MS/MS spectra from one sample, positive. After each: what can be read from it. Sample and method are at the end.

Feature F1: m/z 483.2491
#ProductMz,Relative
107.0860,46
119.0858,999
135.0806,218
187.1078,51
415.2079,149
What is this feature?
Tentative formulas, best first: C27H35N2O6+, score 0.53; C25H40O7P+, score 0.12. If C27H35N2O6+: fragment formulas: 187.1078 C8H15N2O3+, 135.0806 C9H11O+, 119.0858 C9H11+, 107.0860 C8H11+. Elutes at 0.8 min.

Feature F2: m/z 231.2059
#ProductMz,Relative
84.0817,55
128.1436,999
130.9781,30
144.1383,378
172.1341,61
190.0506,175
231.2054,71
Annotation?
Tentative formulas, best first: C12H27N2O2+, score 0.26. Elutes at 0.8 min.

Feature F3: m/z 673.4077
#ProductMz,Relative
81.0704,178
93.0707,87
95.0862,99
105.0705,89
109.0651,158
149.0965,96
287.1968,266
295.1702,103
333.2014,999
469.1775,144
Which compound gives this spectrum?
No annotation. Elutes at 0.9 min.

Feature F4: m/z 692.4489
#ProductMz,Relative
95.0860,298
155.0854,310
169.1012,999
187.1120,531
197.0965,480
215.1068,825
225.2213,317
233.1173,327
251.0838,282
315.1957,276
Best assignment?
Tentative formulas, best first: C35H67NO10P+, score 0.67. If C35H67NO10P+: fragment formulas: 315.1957 C20H27O3+, 251.0838 C13H16O3P+, 233.1173 C14H17O3+, 225.2213 C15H29O+, 215.1068 C14H15O2+, 197.0965 C14H13O+, 187.1120 C13H15O+, 169.1012 C13H13+, 155.0854 C12H11+, 95.0860 C7H11+. Elutes at 0.9 min.

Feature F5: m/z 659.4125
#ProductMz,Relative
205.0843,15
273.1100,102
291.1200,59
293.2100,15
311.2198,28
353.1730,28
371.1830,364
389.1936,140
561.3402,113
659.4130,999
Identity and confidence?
Ion C36H60NaO9+, likely [M+Na]+ of C36H60O9; structure open. Estimated probability 0.79. Elutes at 0.9 min.
Annotated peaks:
- 205.0843: C10H14NaO3+
- 273.1100: C14H18NaO4+
- 291.1200: C14H20NaO5+
- 293.2100: C16H30NaO3+
- 311.2198: C16H32NaO4+
- 353.1730: C20H26NaO4+
- 371.1830: C20H28NaO5+
- 389.1936: C20H30NaO6+
- 561.3402: C30H50NaO8+ (loss of C6H10O)
- 659.4130: precursor

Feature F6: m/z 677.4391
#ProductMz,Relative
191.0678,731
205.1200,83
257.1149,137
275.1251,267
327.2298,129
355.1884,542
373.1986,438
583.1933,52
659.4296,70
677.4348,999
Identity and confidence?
Tentative formulas, best first: C40H62NaO7+, score 0.47. Elutes at 1.0 min.

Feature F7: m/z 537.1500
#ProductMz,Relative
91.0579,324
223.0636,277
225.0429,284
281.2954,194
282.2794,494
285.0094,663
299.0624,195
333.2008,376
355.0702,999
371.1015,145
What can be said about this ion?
Reads as siloxane background ion. Estimated probability 0.95. Elutes at 1.0 min.

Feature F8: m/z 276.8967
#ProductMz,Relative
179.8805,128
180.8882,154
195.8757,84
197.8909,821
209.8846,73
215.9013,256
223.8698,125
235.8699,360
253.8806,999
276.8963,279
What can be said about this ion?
Reads as inorganic or metal-containing ion. Estimated probability 0.80. Elutes at 1.6 min.

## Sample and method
Sample origin: Stachytarpheta cayennensis
Mass spectrometer: Q Exactive
Material: plant
Extract: methanol-water (4:1)
Method: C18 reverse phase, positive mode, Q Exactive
Latitude and longitude as deposited: 21.64 N, 158.07 W
Project: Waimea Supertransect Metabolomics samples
